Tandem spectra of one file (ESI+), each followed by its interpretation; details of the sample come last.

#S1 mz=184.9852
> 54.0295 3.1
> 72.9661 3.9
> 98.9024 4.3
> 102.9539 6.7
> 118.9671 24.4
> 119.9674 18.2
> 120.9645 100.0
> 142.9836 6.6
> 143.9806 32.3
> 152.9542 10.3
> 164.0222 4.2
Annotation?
Likely inorganic or metal-containing ion. (p = 0.80). Observed at 691 s.

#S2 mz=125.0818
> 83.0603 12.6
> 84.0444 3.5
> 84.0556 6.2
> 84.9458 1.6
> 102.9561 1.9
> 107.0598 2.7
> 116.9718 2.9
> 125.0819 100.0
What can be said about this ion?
Fragments with one fitting formula: 84.0556 C3H6N3+, 84.0444 C4H6NO+, 83.0603 C4H7N2+. Possible markers: 84.0444 (glutamate or glutamine fragment). Candidate ion formulas, none certain: C5H9N4+ (43% of fragment height). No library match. Observed at 697 s.

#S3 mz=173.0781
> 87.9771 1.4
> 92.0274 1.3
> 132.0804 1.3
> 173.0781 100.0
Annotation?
Likely inorganic or metal-containing ion. A better scan would help confirm this. (p = 0.77). Observed at 700 s.

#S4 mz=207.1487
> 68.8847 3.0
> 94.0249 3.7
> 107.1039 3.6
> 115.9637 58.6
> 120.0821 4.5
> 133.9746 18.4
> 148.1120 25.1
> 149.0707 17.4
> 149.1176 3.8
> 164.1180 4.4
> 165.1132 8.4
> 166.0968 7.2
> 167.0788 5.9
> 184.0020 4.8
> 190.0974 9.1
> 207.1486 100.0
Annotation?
Tentative composition C12H19N2O+. A better scan would help confirm this. Observed at 702 s.

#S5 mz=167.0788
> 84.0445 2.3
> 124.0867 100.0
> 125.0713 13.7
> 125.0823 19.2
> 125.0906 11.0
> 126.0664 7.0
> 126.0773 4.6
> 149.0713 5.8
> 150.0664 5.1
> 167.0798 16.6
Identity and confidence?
Fragments with one fitting formula: 125.0713 C6H9N2O+. No confident formula. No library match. Observed at 703 s.

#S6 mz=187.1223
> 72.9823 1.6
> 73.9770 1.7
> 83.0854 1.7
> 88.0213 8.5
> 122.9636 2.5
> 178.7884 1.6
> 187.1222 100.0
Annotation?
Tentative composition C12H15N2+. A better scan would help confirm this. Observed at 703 s.

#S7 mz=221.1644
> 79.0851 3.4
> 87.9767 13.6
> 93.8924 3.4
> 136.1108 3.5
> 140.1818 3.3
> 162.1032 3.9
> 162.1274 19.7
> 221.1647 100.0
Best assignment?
The ion is C13H21N2O+. A better scan would help confirm this. Observed at 703 s.

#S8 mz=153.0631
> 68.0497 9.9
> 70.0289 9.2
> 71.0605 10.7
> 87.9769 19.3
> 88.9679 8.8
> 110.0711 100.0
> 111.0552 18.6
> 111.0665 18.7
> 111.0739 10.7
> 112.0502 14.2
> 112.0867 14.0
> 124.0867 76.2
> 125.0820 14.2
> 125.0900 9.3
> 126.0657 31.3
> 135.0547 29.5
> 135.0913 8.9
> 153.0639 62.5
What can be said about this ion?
Fragments with one fitting formula: 112.0502 C4H6N3O+, 111.0665 C4H7N4+, 111.0552 C5H7N2O+, 71.0605 C3H7N2+, 68.0497 C4H6N+. No confident formula. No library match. Observed at 704 s.

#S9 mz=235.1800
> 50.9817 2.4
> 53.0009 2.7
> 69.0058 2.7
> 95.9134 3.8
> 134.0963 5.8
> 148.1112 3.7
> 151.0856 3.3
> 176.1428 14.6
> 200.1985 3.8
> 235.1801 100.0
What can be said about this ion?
Likely formula C14H22N2O ([M+H]+, ion C14H23N2O+). (p = 0.82). Observed at 704 s.
Chance of each structure for C14H22N2O [M+H]+: 0.06 3-(2-methyl-6-propan-2-ylanilino)butanamide, Cc1cccc(C(C)C)c1NC(C)CC(N)=O; 0.05 3-(N-ethyl-2,6-dimethylanilino)butanamide, CCN(c1c(C)cccc1C)C(C)CC(N)=O; 0.04 CC(=O)NC(C)Cc1ccc(N(C)C)cc1C (in silico); 0.85 something else

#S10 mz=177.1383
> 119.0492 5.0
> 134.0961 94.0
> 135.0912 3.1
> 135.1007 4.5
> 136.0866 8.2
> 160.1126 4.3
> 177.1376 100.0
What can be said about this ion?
Likely formula C11H16N2 ([M+H]+, ion C11H17N2+). (p = 0.89). Observed at 705 s.
Chance of each structure for C11H16N2 [M+H]+: 0.20 1-(3-Methylphenyl)piperazine, Cc1cccc(N2CCNCC2)c1; 0.05 1-(4-methylphenyl)piperazine, Cc1ccc(N2CCNCC2)cc1; 0.03 Ortho-Methylphenylpiperazine, Cc1ccccc1N1CCNCC1; 0.03 1-methyl-3-phenylpiperazine, CN1CCNC(c2ccccc2)C1; 0.69 something else

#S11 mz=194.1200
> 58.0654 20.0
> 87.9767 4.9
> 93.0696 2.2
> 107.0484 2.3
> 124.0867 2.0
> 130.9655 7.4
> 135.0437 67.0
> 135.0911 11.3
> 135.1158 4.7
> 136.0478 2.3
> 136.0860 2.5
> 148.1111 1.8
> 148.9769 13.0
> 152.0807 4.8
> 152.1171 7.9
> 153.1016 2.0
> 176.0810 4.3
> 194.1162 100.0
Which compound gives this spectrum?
Fragments with one fitting formula: 58.0654 C3H8N+. No confident formula. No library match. Observed at 706 s.

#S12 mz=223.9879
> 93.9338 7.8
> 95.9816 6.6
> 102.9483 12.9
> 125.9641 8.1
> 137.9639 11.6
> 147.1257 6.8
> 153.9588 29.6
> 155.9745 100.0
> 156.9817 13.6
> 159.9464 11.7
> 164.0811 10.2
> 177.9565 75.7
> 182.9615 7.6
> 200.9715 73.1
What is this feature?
Likely inorganic or metal-containing ion. (p = 0.80). Observed at 706 s.

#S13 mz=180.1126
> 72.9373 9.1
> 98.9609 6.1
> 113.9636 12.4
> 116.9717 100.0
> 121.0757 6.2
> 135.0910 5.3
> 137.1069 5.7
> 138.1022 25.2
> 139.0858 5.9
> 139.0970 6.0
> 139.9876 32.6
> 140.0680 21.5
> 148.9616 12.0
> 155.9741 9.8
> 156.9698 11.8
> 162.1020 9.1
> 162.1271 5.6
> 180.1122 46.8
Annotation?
Mass differences fit C2H2O to 138.1022. Tentative composition C9H14N3O+. A better scan would help confirm this. Some main peaks are unassigned, so the spectrum may be mixed. Observed at 707 s.

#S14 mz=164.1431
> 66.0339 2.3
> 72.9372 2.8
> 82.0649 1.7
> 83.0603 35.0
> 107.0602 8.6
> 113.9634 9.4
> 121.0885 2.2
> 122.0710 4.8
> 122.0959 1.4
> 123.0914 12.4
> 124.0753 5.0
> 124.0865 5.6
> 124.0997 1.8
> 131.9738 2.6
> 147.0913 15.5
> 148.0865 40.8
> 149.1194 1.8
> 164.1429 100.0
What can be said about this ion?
Tentative composition C11H18N+. Observed at 707 s.

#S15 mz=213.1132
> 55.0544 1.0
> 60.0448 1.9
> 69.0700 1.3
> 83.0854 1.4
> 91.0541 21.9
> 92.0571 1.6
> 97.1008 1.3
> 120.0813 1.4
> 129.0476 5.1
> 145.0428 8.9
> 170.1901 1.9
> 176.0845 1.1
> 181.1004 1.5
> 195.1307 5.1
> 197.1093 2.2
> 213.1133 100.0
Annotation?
Likely formula C12H12N4 ([M+H]+, ion C12H13N4+). A better scan would help confirm this. (p = 0.82). Observed at 708 s.
Chance of each structure for C12H12N4 [M+H]+: 0.10 5-Amino-1-benzyl-3-methyl-1H-pyrazole-4-carbonitrile, Cc1nn(Cc2ccccc2)c(N)c1C#N; 0.90 something else

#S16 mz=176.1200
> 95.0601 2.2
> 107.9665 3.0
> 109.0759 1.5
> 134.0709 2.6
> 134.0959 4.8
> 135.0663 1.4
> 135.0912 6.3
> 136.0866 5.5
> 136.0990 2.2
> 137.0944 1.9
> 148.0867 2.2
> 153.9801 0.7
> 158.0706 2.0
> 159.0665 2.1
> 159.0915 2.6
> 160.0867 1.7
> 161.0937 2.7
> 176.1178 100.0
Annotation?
Tentative composition C10H14N3+. (p = 0.88). Observed at 708 s.

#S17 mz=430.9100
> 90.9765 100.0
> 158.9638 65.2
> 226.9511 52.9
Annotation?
Likely inorganic or metal-containing ion. (p = 0.80). Observed at 709 s.

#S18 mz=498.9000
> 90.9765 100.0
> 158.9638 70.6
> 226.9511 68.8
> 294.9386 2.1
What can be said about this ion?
Probably not a sample metabolite as such: salt cluster ion, C7H3O10F6Na6+. (p = 0.96). Observed at 709 s.

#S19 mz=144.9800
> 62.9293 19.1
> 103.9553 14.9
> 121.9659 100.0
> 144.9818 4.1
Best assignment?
Likely inorganic or metal-containing ion. (p = 0.80). Observed at 709 s.

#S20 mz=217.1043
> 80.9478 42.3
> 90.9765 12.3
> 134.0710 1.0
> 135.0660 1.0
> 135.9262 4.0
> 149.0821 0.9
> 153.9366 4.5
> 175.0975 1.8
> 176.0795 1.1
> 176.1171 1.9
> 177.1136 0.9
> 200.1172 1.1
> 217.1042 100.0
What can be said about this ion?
Likely inorganic or metal-containing ion. A better scan would help confirm this. (p = 0.78). Observed at 710 s.

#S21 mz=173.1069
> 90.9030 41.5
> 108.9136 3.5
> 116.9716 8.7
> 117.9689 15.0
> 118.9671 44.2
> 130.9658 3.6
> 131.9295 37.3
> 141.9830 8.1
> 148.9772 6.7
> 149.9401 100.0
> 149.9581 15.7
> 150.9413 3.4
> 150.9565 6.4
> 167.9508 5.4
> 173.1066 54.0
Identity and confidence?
Likely inorganic or metal-containing ion. (p = 0.80). Observed at 711 s.

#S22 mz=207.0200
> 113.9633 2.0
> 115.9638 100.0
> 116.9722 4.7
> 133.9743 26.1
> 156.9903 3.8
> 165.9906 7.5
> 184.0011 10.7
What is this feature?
Likely inorganic or metal-containing ion. A better scan would help confirm this. (p = 0.77). Observed at 711 s.

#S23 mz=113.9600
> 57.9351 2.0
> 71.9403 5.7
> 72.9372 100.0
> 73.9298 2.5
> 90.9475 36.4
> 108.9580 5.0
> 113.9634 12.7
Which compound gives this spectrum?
Likely inorganic or metal-containing ion. (p = 0.80). Observed at 711 s.

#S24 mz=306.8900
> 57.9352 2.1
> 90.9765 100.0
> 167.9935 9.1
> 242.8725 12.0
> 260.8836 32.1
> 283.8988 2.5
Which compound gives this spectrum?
Likely inorganic or metal-containing ion. (p = 0.80). Observed at 712 s.

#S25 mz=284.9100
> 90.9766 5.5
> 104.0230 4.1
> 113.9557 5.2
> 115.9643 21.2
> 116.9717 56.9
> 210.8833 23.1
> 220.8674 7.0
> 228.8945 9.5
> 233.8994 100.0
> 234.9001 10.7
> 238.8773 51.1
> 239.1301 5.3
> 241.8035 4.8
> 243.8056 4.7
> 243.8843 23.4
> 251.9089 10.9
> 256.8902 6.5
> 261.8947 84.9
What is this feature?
Likely inorganic or metal-containing ion. (p = 0.80). Observed at 712 s.

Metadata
Organism: Rattus norvegicus
MS platform: Q Exactive
Run details: method: C18 reverse phase, positive mode, Q Exactive; setting: site MI; material: cecum; extract: 50% MeOH
Data set: CMI - SEED - Cecum Metabolomics
Tags: rat, cecum, SEED, CMI
